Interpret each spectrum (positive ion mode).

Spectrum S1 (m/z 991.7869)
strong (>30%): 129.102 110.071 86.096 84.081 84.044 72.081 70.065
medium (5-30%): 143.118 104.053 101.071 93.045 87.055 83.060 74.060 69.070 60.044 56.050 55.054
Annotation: Fragments with one fitting formula: 143.118 C7H15N2O+, 110.071 C5H8N3+, 101.071 C4H9N2O+, 93.045 C5H5N2+, 87.055 C3H7N2O+, 86.096 C5H12N+, 84.081 C5H10N+, 84.044 C4H6NO+, 83.060 C4H7N2+, 74.060 C3H8NO+, 72.081 C4H10N+, 70.065 C4H8N+, 69.070 C5H9+, 60.044 C2H6NO+, 56.050 C3H6N+, 55.054 C4H7+. Often a marker: 110.071 (histidine immonium), 86.096 (leucine or isoleucine immonium), 84.081 (lysine or pipecolate immonium); isomers are possible. Observed at 246 s.

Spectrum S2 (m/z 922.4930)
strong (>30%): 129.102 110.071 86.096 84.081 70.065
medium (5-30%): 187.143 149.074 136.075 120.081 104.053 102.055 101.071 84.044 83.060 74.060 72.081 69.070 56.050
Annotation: Fragments with one fitting formula: 136.075 C8H10NO+, 110.071 C5H8N3+, 102.055 C4H8NO2+, 101.071 C4H9N2O+, 86.096 C5H12N+, 84.081 C5H10N+, 84.044 C4H6NO+, 83.060 C4H7N2+, 74.060 C3H8NO+, 72.081 C4H10N+, 70.065 C4H8N+, 69.070 C5H9+, 56.050 C3H6N+. Often a marker: 110.071 (histidine immonium), 86.096 (leucine or isoleucine immonium), 84.081 (lysine or pipecolate immonium); isomers are possible. Observed at 269 s.

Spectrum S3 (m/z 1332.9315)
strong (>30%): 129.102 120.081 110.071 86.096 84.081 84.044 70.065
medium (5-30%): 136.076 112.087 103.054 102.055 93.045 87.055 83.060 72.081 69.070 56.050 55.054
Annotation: Fragments with one fitting formula: 136.076 C8H10NO+, 112.087 C5H10N3+, 110.071 C5H8N3+, 103.054 C8H7+, 102.055 C4H8NO2+, 93.045 C5H5N2+, 87.055 C3H7N2O+, 86.096 C5H12N+, 84.081 C5H10N+, 84.044 C4H6NO+, 83.060 C4H7N2+, 72.081 C4H10N+, 70.065 C4H8N+, 69.070 C5H9+, 56.050 C3H6N+, 55.054 C4H7+. Often a marker: 136.076 (tyrosine immonium), 110.071 (histidine immonium), 86.096 (leucine or isoleucine immonium); isomers are possible. Observed at 286 s.

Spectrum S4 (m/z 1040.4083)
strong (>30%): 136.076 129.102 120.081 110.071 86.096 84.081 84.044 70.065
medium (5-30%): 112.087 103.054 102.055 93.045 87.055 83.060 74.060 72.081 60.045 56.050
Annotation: Fragments with one fitting formula: 136.076 C8H10NO+, 112.087 C5H10N3+, 110.071 C5H8N3+, 103.054 C8H7+, 102.055 C4H8NO2+, 93.045 C5H5N2+, 87.055 C3H7N2O+, 86.096 C5H12N+, 84.081 C5H10N+, 84.044 C4H6NO+, 83.060 C4H7N2+, 74.060 C3H8NO+, 72.081 C4H10N+, 70.065 C4H8N+, 60.045 C2H6NO+, 56.050 C3H6N+. Often a marker: 136.076 (tyrosine immonium), 110.071 (histidine immonium), 86.096 (leucine or isoleucine immonium); isomers are possible. Observed at 287 s.

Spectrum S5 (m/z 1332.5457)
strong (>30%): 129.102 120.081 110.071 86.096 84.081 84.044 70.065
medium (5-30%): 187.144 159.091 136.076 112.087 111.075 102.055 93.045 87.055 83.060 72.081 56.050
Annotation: Fragments with one fitting formula: 159.091 C10H11N2+, 136.076 C8H10NO+, 112.087 C5H10N3+, 110.071 C5H8N3+, 102.055 C4H8NO2+, 93.045 C5H5N2+, 87.055 C3H7N2O+, 86.096 C5H12N+, 84.081 C5H10N+, 84.044 C4H6NO+, 83.060 C4H7N2+, 72.081 C4H10N+, 70.065 C4H8N+, 56.050 C3H6N+. Often a marker: 136.076 (tyrosine immonium), 110.071 (histidine immonium), 86.096 (leucine or isoleucine immonium); isomers are possible. Observed at 288 s.

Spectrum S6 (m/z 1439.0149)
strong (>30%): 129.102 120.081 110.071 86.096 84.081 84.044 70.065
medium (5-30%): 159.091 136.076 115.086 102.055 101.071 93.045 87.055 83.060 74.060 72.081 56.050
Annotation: Fragments with one fitting formula: 159.091 C10H11N2+, 136.076 C8H10NO+, 115.086 C5H11N2O+, 110.071 C5H8N3+, 102.055 C4H8NO2+, 101.071 C4H9N2O+, 93.045 C5H5N2+, 87.055 C3H7N2O+, 86.096 C5H12N+, 84.081 C5H10N+, 84.044 C4H6NO+, 83.060 C4H7N2+, 74.060 C3H8NO+, 72.081 C4H10N+, 70.065 C4H8N+, 56.050 C3H6N+. Often a marker: 136.076 (tyrosine immonium), 110.071 (histidine immonium), 86.096 (leucine or isoleucine immonium); isomers are possible. Observed at 288 s.

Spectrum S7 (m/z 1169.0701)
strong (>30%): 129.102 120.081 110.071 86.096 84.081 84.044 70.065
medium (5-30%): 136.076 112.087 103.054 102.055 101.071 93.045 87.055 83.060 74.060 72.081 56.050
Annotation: Fragments with one fitting formula: 136.076 C8H10NO+, 112.087 C5H10N3+, 110.071 C5H8N3+, 103.054 C8H7+, 102.055 C4H8NO2+, 101.071 C4H9N2O+, 93.045 C5H5N2+, 87.055 C3H7N2O+, 86.096 C5H12N+, 84.081 C5H10N+, 84.044 C4H6NO+, 83.060 C4H7N2+, 74.060 C3H8NO+, 72.081 C4H10N+, 70.065 C4H8N+, 56.050 C3H6N+. Often a marker: 136.076 (tyrosine immonium), 110.071 (histidine immonium), 86.096 (leucine or isoleucine immonium); isomers are possible. Observed at 289 s.

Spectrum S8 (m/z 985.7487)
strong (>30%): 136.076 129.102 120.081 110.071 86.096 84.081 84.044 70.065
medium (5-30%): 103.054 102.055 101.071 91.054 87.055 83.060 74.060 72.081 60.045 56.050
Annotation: Fragments with one fitting formula: 136.076 C8H10NO+, 110.071 C5H8N3+, 103.054 C8H7+, 102.055 C4H8NO2+, 101.071 C4H9N2O+, 91.054 C7H7+, 87.055 C3H7N2O+, 86.096 C5H12N+, 84.081 C5H10N+, 84.044 C4H6NO+, 83.060 C4H7N2+, 74.060 C3H8NO+, 72.081 C4H10N+, 70.065 C4H8N+, 60.045 C2H6NO+, 56.050 C3H6N+. Often a marker: 136.076 (tyrosine immonium), 110.071 (histidine immonium), 91.054 (benzyl or tropylium); isomers are possible. Observed at 289 s.

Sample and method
Organism or sample type: Mus musculus
MS platform: Q Exactive
Study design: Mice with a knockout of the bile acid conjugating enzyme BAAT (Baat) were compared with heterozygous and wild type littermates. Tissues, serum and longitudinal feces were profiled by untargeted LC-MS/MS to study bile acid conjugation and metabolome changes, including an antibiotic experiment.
Genotype: wild type
Extract: 70% methanol
Material: liver
Study: BAAT knockout mouse metabolome
Keywords: Mouse, bile acid, BAAT
MassIVE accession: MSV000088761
